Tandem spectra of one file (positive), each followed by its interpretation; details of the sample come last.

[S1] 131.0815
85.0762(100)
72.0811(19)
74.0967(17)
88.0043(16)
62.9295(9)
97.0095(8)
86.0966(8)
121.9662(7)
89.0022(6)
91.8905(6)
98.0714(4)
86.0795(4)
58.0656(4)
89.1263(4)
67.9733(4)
Ion C5H11N2O2+, likely [M+H]+ of C5H10N2O2; structure open. This scan alone may not settle the call. Estimated probability 0.87. Eluted at 459 s.
Ranked candidates for C5H10N2O2 [M+H]+: O=C(O)C1CCCNN1 0.13 | 5-methylpyrazolidine-3-carboxylic acid, CC1CC(C(=O)O)NN1 0.11 | piperazine-2-carboxylic acid, O=C(O)C1CNCCN1 0.07 | 1-amino-l-proline, NN1CCCC1C(=O)O 0.05 | something else 0.64
Fragment ions: 85.0762: C4H9N2+ loss of CH2O2 | 72.0811: C4H10N+ loss of CHNO2 | 58.0656: C3H8N+ loss of C2H3NO2

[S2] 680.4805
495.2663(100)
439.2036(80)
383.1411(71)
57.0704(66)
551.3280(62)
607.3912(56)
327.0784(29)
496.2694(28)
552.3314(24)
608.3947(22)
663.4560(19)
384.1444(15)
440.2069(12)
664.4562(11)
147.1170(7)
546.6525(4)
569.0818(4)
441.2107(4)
[M+NH4]+ of C42H63O4P, probably Tris(2,4-di-tert-butylphenyl)phosphate, CC(C)(C)c1ccc(OP(=O)(Oc2ccc(C(C)(C)C)cc2C(C)(C)C)Oc2ccc(C(C)(C)C)cc2C(C)(C)C)c(C(C)(C)C)c1. Class: Organic phosphoric acids and derivatives. Estimated probability 0.75. Eluted at 482 s.
Ranked candidates for C42H63O4P [M+NH4]+: Tris(2,4-di-tert-butylphenyl)phosphate, CC(C)(C)c1ccc(OP(=O)(Oc2ccc(C(C)(C)C)cc2C(C)(C)C)Oc2ccc(C(C)(C)C)cc2C(C)(C)C)c(C(C)(C)C)c1 0.75 | something else 0.25
Fragment ions: 663.4560: C42H64O4P+ loss of NH3 | 607.3912: C38H56O4P+ loss of C4H11N | 551.3280: C34H48O4P+ | 495.2663: C30H40O4P+ | 439.2036: C26H32O4P+ | 383.1411: C22H24O4P+ | 327.0784: C18H16O4P+ | 147.1170: C11H15+ | 57.0704: C4H9+

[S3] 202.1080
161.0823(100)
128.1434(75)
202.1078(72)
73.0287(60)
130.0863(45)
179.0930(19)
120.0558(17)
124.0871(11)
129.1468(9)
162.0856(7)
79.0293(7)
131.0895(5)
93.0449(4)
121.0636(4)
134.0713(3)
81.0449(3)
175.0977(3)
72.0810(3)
Ion formula C9H16NO4+; adduct and structure open. This scan alone may not settle the call. Eluted at 477 s.

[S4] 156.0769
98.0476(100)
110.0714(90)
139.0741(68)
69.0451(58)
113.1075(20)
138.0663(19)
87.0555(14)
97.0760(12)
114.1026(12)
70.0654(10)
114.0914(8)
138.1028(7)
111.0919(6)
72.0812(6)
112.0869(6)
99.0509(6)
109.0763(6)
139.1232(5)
[M+H]+ of C6H9N3O2, probably histidine, NC(Cc1c[nH]cn1)C(=O)O. Estimated probability 0.76. Eluted at 460 s.
Ranked candidates for C6H9N3O2 [M+H]+: histidine, NC(Cc1c[nH]cn1)C(=O)O 0.76 | something else 0.24
Fragment ions: 139.0741: C6H9N3O+• | 138.0663: C6H8N3O+ loss of H2O | 112.0869: C5H10N3+ loss of CO2 | 110.0714: C5H8N3+ histidine immonium | 97.0760: C5H9N2+ loss of CHNO2 | 87.0555: C3H7N2O+ loss of C3H3NO | 72.0812: C4H10N+ loss of C2N2O2 | 70.0654: C4H8N+ loss of C2H2N2O2 | 69.0451: C3H5N2+ loss of C3H5NO2

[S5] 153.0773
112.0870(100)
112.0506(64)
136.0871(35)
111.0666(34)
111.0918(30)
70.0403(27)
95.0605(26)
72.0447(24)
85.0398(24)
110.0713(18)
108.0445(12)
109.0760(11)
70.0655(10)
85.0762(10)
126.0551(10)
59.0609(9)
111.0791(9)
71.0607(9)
Best ion formula, uncertain: C6H9N4O+. Estimated probability 0.85. Eluted at 469 s.
Fragment ions: 112.0506: C4H6N3O+ loss of C2H3N | 111.0666: C4H7N4+ loss of C2H2O | 110.0713: C5H8N3+ loss of HNCO | 95.0605: C5H7N2+ loss of CH2N2O | 85.0762: C4H9N2+ loss of C2N2O | 85.0398: C3H5N2O+ loss of C3H4N2 | 72.0447: C3H6NO+ loss of C3H3N3 | 71.0607: C3H7N2+ loss of C3H2N2O | 70.0655: C4H8N+ loss of C2HN3O | 59.0609: C2H7N2+ loss of C4H2N2O

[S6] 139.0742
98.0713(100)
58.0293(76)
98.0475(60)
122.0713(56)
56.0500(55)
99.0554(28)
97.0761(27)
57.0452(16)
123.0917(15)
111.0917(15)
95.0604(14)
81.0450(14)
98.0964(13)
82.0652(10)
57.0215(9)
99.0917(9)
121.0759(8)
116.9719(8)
Low-mass fragments fit 122.0713 C6H8N3+, 99.0554 C4H7N2O+, 98.0713 C4H8N3+, 97.0761 C5H9N2+, 95.0604 C5H7N2+, 82.0652 C5H8N+, 81.0450 C4H5N2+. Formula: undetermined. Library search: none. Eluted at 456 s.

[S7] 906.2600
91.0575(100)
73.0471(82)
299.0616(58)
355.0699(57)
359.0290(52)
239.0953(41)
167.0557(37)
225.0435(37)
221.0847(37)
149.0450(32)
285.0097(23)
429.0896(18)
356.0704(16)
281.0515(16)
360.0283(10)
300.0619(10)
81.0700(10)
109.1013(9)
Low-mass fragments fit 149.0450 C5H9O5+, 109.1013 C8H13+, 81.0700 C6H9+. Formula: undetermined. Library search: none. Eluted at 463 s.

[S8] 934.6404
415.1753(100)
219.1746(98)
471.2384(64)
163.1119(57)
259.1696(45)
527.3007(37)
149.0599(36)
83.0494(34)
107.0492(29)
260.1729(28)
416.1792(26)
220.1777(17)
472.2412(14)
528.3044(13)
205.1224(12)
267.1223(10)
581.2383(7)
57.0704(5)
Tentatively CC(C)(C)c1cc(CCC(=O)OCC(CO)(COC(=O)CCc2cc(C(C)(C)C)c(O)c(C(C)(C)C)c2)COC(=O)CCc2cc(C(C)(C)C)c(O)c(C(C)(C)C)c2)cc(C(C)(C)C)c1O (C56H84O10, [M+NH4]+). Class: Benzene and substituted derivatives. Estimated probability 0.68. Eluted at 448 s.
Ranked candidates for C56H84O10 [M+NH4]+: CC(C)(C)c1cc(CCC(=O)OCC(CO)(COC(=O)CCc2cc(C(C)(C)C)c(O)c(C(C)(C)C)c2)COC(=O)CCc2cc(C(C)(C)C)c(O)c(C(C)(C)C)c2)cc(C(C)(C)C)c1O 0.68 | something else 0.32
Fragment ions: 581.2383: C32H37O10+ | 527.3007: C31H43O7+ | 471.2384: C27H35O7+ | 415.1753: C23H27O7+ | 267.1223: C14H19O5+ | 259.1696: C17H23O2+ | 219.1746: C15H23O+ | 205.1224: C13H17O2+ | 163.1119: C11H15O+ | 149.0599: C9H9O2+ | 107.0492: C7H7O+ | 83.0494: C5H7O+ | 57.0704: C4H9+

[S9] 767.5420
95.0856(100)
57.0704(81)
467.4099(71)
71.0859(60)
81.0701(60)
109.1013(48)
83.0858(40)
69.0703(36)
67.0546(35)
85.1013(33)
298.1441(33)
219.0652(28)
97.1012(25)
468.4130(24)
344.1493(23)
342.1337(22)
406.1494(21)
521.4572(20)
Low-mass fragments fit 109.1013 C8H13+, 97.1012 C7H13+, 95.0856 C7H11+, 85.1013 C6H13+, 83.0858 C6H11+, 81.0701 C6H9+, 71.0859 C5H11+, 69.0703 C5H9+, 67.0546 C5H7+, 57.0704 C4H9+. Formula: undetermined. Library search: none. Eluted at 436 s.

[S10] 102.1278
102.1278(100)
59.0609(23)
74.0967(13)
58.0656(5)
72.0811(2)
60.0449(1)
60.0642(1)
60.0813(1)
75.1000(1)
Ion formula C6H16N+; adduct and structure open. May be an in-source fragment. Eluted at 485 s.

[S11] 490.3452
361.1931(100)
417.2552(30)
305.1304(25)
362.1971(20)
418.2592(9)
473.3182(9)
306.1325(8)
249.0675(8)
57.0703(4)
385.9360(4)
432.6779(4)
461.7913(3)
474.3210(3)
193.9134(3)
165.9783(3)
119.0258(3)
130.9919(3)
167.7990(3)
Best ion formula, uncertain: C29H49NO3P+. Estimated probability 0.52. Eluted at 440 s.
Ranked candidates for C29H45O3P [M+NH4]+: CC(C)(C)c1ccc(OP(C)(=O)Oc2ccc(C(C)(C)C)cc2C(C)(C)C)c(C(C)(C)C)c1 0.24 | bis(2,4-ditert-butylphenyl) methyl phosphite, COP(Oc1ccc(C(C)(C)C)cc1C(C)(C)C)Oc1ccc(C(C)(C)C)cc1C(C)(C)C 0.07 | something else 0.69
Fragment ions: 473.3182: C29H46O3P+ loss of NH3 | 417.2552: C25H38O3P+ loss of C4H11N | 361.1931: C21H30O3P+ | 305.1304: C17H22O3P+ | 249.0675: C13H14O3P+ | 57.0703: C4H9+

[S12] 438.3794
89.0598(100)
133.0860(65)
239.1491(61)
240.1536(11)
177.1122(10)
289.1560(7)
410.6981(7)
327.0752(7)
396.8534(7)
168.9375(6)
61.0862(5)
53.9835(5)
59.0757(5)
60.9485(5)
Ion C23H52NO6+, likely [M+NH4]+ of C23H48O6; structure open. Estimated probability 0.88. Eluted at 459 s.
Ranked candidates for C23H48O6 [M+NH4]+: 2-[2-[2-[2-(2-tridecoxyethoxy)ethoxy]ethoxy]ethoxy]ethanol, CCCCCCCCCCCCCOCCOCCOCCOCCOCCO 0.13 | CCCCCCCCCCCC(C)OCCOCCOCCOCCOCCO (in silico) 0.08 | CCCCCCCC(CCCCC)OCCOCCOCCOCCOCCO 0.03 | something else 0.76
Fragment ions: 239.1491: C10H23O6+

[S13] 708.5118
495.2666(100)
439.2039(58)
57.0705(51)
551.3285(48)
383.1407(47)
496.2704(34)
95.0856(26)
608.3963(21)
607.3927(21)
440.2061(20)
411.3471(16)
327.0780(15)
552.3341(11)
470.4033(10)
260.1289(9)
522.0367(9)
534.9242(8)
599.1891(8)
Low-mass fragments fit 95.0856 C7H11+. Formula: undetermined. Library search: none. Eluted at 473 s.

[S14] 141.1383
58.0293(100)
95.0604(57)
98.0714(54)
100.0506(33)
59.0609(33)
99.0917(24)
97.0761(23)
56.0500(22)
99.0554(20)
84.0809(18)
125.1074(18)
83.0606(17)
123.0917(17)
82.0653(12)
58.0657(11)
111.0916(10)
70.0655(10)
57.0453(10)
Best ion formula, uncertain: C8H17N2+. May be an in-source fragment. Much of the strong signal is not assigned to this ion. Eluted at 481 s.

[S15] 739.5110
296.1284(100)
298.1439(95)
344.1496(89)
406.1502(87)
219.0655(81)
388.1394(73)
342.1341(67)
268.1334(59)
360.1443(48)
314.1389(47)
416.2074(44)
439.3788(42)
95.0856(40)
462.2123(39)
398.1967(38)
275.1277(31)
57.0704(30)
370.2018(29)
Tentative formulas, best first: C40H71N2O10+ (score 0.58, explains 88%). Under C40H71N2O10+: main product ions: 439.3788 C27H51O4+, 406.1502 C20H24NO8+, 398.1967 C23H28NO5+, 388.1394 C20H22NO7+, 370.2018 C22H28NO4+, 360.1443 C19H22NO6+, 344.1496 C19H22NO5+, 342.1341 C19H20NO5+, 314.1389 C18H20NO4+, 298.1439 C18H20NO3+, 296.1284 C18H18NO3+, 275.1277 C16H19O4+, 268.1334 C17H18NO2+, 219.0655 C12H11O4+, 95.0856 C7H11+, 57.0704 C4H9+. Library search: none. Eluted at 437 s.

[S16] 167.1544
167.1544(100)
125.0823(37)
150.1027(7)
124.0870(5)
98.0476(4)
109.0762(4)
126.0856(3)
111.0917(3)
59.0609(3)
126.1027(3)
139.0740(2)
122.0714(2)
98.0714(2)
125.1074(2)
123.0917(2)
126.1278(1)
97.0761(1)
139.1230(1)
Best ion formula, uncertain: C10H19N2+. This ion alone may not settle the call. Eluted at 479 s.

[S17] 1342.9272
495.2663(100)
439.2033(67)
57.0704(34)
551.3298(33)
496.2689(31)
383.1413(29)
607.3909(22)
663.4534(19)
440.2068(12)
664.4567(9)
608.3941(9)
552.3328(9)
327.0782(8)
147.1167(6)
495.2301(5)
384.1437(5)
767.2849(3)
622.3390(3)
[2M+NH4]+ of C42H63O4P, probably Tris(2,4-di-tert-butylphenyl)phosphate, CC(C)(C)c1ccc(OP(=O)(Oc2ccc(C(C)(C)C)cc2C(C)(C)C)Oc2ccc(C(C)(C)C)cc2C(C)(C)C)c(C(C)(C)C)c1. Class: Organic phosphoric acids and derivatives. This ion alone may not settle the call. Estimated probability 0.77. Eluted at 474 s.
Fragment ions: 495.2663: C30H40O4P+ | 495.2301: C29H36O5P+ | 439.2033: C26H32O4P+ | 383.1413: C22H24O4P+ | 327.0782: C18H16O4P+ | 147.1167: C11H15+ | 57.0704: C4H9+

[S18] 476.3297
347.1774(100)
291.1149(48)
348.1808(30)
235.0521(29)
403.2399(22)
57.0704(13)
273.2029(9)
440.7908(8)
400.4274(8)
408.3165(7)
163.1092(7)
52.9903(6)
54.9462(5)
Tentatively bis(2,4-ditert-butylphenyl) hydrogen phosphite, CC(C)(C)c1ccc(OP(O)Oc2ccc(C(C)(C)C)cc2C(C)(C)C)c(C(C)(C)C)c1 (C28H43O3P, [M+NH4]+). Estimated probability 0.56. Eluted at 443 s.
Ranked candidates for C28H43O3P [M+NH4]+: bis(2,4-ditert-butylphenyl) hydrogen phosphite, CC(C)(C)c1ccc(OP(O)Oc2ccc(C(C)(C)C)cc2C(C)(C)C)c(C(C)(C)C)c1 0.56 | something else 0.44
Fragment ions: 403.2399: C24H36O3P+ loss of C4H11N | 347.1774: C20H28O3P+ | 291.1149: C16H20O3P+ | 235.0521: C12H12O3P+ | 57.0704: C4H9+

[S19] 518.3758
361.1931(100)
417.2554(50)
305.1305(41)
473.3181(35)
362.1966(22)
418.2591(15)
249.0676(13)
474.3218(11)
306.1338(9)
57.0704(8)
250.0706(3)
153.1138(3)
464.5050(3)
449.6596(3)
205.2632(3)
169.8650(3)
Mass differences fit C2H7N to 473.3181. Low-mass fragments fit 57.0704 C4H9+. Tentative formulas, best first: C31H53NO3P+ (score 0.18, explains 59%). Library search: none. Eluted at 439 s.

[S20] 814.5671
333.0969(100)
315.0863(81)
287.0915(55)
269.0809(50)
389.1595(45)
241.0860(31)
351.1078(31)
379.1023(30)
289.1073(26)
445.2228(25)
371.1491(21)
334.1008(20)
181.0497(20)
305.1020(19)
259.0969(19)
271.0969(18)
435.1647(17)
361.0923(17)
Formula: undetermined. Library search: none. Eluted at 453 s.

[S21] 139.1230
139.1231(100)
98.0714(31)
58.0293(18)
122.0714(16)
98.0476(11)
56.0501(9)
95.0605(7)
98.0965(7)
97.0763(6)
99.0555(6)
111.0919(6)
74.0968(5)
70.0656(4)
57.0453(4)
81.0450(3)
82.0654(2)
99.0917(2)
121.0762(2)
Best ion formula, uncertain: C8H15N2+. This scan alone may not settle the call. Eluted at 439 s.

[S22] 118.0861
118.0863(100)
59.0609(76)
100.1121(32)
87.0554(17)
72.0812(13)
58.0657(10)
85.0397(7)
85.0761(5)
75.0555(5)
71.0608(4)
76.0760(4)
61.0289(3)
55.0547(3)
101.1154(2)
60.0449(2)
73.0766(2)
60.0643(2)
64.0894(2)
Ion formula C5H12NO2+; adduct and structure open. Eluted at 484 s.

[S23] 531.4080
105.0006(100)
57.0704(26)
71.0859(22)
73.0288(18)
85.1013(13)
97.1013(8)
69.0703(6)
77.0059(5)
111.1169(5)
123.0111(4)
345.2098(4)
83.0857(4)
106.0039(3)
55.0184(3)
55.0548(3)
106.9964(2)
[M+H]+ of C30H58O5S; probably CCCCCCCCCCCCOC(=O)CCSCCC(=O)OCCCCCCC(O)CCCCC or a near isomer. Class: Carboxylic acids and derivatives. Estimated probability 0.87. Eluted at 474 s.
Ranked candidates for C30H58O5S [M+H]+: Didodecyl 3,3'-sulphinylbispropionate, CCCCCCCCCCCCOC(=O)CC[S+]([O-])CCC(=O)OCCCCCCCCCCCC 0.30 | CCCCCCCCCCCCOC(=O)CCSCCC(=O)OCCCCCCC(O)CCCCC 0.05 | CCCCCCCCCCCCOC(=O)CCSCC(O)C(=O)OCCCCCCCCCCCC 0.04 | CC(C)CCCCCCCCCOC(=O)CC[S+]([O-])CCC(=O)OCCCCCCCCCC(C)C (in silico) 0.03 | CCCCCCCCCCCCOC(=O)CCSCCC(=O)OCCCCCCCCCCCCO (in silico) 0.03 | something else 0.55
Fragment ions: 345.2098: C18H33O4S+ | 123.0111: C3H7O3S+ | 111.1169: C8H15+ | 105.0006: C3H5O2S+ | 97.1013: C7H13+ | 85.1013: C6H13+ | 77.0059: C2H5OS+ | 73.0288: C3H5O2+ | 71.0859: C5H11+ | 69.0703: C5H9+ | 57.0704: C4H9+

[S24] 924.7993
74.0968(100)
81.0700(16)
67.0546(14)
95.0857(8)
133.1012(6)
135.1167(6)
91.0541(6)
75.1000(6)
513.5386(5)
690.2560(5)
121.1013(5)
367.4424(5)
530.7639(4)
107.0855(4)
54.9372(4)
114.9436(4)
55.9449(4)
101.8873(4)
Best ion formula, uncertain: C59H106NO6+. This scan alone may not settle the call. Estimated probability 0.73. Eluted at 450 s.
Fragment ions: 513.5386: C37H69+ | 135.1167: C10H15+ | 133.1012: C10H13+ | 121.1013: C9H13+ | 107.0855: C8H11+ | 95.0857: C7H11+ | 91.0541: C7H7+ | 81.0700: C6H9+ | 67.0546: C5H7+

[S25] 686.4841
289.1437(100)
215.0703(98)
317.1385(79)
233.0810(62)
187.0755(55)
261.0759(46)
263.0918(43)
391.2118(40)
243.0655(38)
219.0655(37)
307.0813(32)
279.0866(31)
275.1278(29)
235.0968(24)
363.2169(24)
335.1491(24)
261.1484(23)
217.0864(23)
Best ion formula, uncertain: C37H68NO10+. This scan alone may not settle the call. Estimated probability 0.72. Eluted at 438 s.
Fragment ions: 363.2169: C21H31O5+ | 335.1491: C18H23O6+ | 317.1385: C18H21O5+ | 307.0813: C15H15O7+ | 289.1437: C17H21O4+ | 279.0866: C14H15O6+ | 275.1278: C16H19O4+ | 263.0918: C14H15O5+ | 261.1484: C16H21O3+ | 261.0759: C14H13O5+ | 243.0655: C14H11O4+ | 235.0968: C13H15O4+ | 233.0810: C13H13O4+ | 219.0655: C12H11O4+ | 217.0864: C13H13O3+ | 215.0703: C13H11O3+ | 187.0755: C12H11O2+

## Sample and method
Sample origin: Homo sapiens
Instrument: Q Exactive
Study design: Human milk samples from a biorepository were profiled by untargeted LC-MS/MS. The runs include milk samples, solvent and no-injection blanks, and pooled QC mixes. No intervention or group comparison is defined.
This injection: material: human milk
Tags: Human milk, Breastmilk
